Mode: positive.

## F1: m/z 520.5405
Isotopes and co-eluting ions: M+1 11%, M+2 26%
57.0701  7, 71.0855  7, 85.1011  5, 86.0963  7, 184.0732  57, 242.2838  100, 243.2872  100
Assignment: Fragments with one fitting formula: 86.0963 C5H12N+, 71.0855 C5H11+, 57.0701 C4H9+. Retention time: 10.8 min.

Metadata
Organism or sample type: Mus musculus
Acquired on: Thermo Exactive Plus Orbitrap
Material: bone marrow-derived macrophages
Time: 9 h
Method: HILIC, positive mode
Treatment: cystine starvation
Genotype: wild type
Run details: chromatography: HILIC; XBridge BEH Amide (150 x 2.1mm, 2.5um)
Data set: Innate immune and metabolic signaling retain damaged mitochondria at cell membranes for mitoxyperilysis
